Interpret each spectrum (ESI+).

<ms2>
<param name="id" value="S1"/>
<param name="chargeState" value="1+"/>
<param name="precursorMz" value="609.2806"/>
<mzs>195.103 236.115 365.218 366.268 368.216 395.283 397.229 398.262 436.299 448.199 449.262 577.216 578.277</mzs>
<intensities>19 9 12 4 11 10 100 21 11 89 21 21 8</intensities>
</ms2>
Likely Reserpine, COC(=O)C1C2CC3c4[nH]c5cc(OC)ccc5c4CCN3CC2CC(OC(=O)c2cc(OC)c(OC)c(OC)c2)C1OC (C33H40N2O9, [M+H]+). This scan alone may not settle the call. Eluted at 716 s. CE 35.
Chance of each structure for C33H40N2O9 [M+H]+: Reserpine, COC(=O)C1C2CC3c4[nH]c5cc(OC)ccc5c4CCN3CC2CC(OC(=O)c2cc(OC)c(OC)c(OC)c2)C1OC: 82%; none of these: 18%
Peak assignments: m/z 195.103 C11H15O3+; m/z 236.115 C9H18NO6+; m/z 365.218 C17H33O8+; m/z 397.229 C27H29N2O+

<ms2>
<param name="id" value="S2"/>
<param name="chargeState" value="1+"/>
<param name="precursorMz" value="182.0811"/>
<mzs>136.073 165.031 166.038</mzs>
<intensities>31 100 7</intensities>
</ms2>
Ion formula C9H12NO3+; adduct and structure open. This scan alone may not settle the call. Some main peaks are unassigned, so the spectrum may be mixed. Eluted at 718 s. CE 35.

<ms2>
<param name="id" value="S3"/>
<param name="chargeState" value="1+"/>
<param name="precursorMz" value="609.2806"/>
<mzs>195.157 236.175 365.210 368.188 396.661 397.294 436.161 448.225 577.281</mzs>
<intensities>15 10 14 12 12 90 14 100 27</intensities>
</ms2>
Tentatively Reserpine, COC(=O)C1C2CC3c4[nH]c5cc(OC)ccc5c4CCN3CC2CC(OC(=O)c2cc(OC)c(OC)c(OC)c2)C1OC or a related isomer (C33H40N2O9, [M+H]+). Likely class: Corynanthean-type alkaloids. This scan alone may not settle the call. Eluted at 718 s. CE 35.
Chance of each structure for C33H40N2O9 [M+H]+: Reserpine, COC(=O)C1C2CC3c4[nH]c5cc(OC)ccc5c4CCN3CC2CC(OC(=O)c2cc(OC)c(OC)c(OC)c2)C1OC: 36%; Methoserpidine, COC(=O)C1C2CC3c4[nH]c5ccc(OC)cc5c4CCN3CC2CC(OC(=O)c2cc(OC)c(OC)c(OC)c2)C1OC: 15%; none of these: 49%
Peak assignments: m/z 436.161 C21H26NO9+ loss of C12H15N; m/z 448.225 C31H30NO2+ loss of C2H11NO7

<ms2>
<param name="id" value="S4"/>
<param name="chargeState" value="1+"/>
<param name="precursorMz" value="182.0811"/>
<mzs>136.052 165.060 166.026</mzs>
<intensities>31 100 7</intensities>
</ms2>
Best ion formula, uncertain: C9H12NO3+. Some main peaks are unassigned, so the spectrum may be mixed. Eluted at 719 s. CE 35.

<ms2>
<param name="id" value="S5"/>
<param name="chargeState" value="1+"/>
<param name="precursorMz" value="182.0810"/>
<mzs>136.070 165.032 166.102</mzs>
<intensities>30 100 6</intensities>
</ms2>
Best ion formula, uncertain: C9H12NO3+. This scan alone may not settle the call. Some main peaks are unassigned, so the spectrum may be mixed. Eluted at 721 s. CE 35.

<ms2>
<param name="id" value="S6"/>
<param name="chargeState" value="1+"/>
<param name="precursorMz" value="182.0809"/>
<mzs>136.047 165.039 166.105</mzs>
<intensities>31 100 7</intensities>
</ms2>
Best ion formula, uncertain: C9H12NO3+. This scan alone may not settle the call. Some main peaks are unassigned, so the spectrum may be mixed. Eluted at 722 s. CE 35.

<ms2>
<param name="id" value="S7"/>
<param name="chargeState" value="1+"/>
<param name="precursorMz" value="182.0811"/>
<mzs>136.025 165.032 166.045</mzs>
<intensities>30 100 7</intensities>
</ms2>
Ion formula C9H12NO3+; adduct and structure open. This scan alone may not settle the call. Some main peaks are unassigned, so the spectrum may be mixed. Eluted at 724 s. CE 35.

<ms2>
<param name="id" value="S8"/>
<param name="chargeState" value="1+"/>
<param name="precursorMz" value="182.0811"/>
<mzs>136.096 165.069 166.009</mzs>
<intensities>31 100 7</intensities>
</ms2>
Best ion formula, uncertain: C9H12NO3+. This scan alone may not settle the call. Some main peaks are unassigned, so the spectrum may be mixed. Eluted at 725 s. CE 35.

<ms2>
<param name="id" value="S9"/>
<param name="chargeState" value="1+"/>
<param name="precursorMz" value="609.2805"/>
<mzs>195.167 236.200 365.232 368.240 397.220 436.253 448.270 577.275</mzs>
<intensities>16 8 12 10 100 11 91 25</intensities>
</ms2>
Best ion formula, uncertain: C33H41N2O9+. Eluted at 726 s. CE 35.

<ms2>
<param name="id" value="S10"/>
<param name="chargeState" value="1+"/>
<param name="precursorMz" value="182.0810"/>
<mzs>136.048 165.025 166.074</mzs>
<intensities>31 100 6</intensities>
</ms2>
Best ion formula, uncertain: C9H12NO3+. This scan alone may not settle the call. Some main peaks are unassigned, so the spectrum may be mixed. Eluted at 727 s. CE 35.

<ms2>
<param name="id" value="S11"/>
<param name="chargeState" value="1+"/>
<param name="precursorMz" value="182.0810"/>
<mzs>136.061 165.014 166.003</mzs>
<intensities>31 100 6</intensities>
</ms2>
Best ion formula, uncertain: C9H12NO3+. This scan alone may not settle the call. Some main peaks are unassigned, so the spectrum may be mixed. Eluted at 728 s. CE 35.

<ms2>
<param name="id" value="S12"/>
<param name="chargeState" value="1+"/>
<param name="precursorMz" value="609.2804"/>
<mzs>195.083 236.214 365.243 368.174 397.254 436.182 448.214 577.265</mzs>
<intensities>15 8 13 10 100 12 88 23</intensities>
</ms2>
Best ion formula, uncertain: C33H41N2O9+. This scan alone may not settle the call. Eluted at 729 s. CE 35.

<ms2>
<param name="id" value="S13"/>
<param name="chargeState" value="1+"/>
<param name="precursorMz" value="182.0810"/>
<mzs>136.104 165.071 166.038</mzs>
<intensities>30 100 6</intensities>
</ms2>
Ion formula C9H12NO3+; adduct and structure open. This scan alone may not settle the call. Some main peaks are unassigned, so the spectrum may be mixed. Eluted at 730 s. CE 35.

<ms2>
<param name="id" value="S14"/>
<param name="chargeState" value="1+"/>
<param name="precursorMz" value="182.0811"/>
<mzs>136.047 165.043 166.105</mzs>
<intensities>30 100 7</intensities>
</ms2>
Ion formula C9H12NO3+; adduct and structure open. This scan alone may not settle the call. Eluted at 731 s. CE 35.

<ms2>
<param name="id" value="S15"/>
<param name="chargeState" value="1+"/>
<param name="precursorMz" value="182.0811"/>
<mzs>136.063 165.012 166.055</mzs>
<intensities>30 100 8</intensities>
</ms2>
Best ion formula, uncertain: C9H12NO3+. This scan alone may not settle the call. Some main peaks are unassigned, so the spectrum may be mixed. Eluted at 733 s. CE 35.

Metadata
Study organism: Cucurbita maxima
Acquired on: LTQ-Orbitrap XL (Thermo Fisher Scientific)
This injection: organism: Cucurbita maxima; tissue: fruit; isolate: KDRI2022_SE67_CM0001; treatment: raw
Title: LC-MS analysis of boiled squash
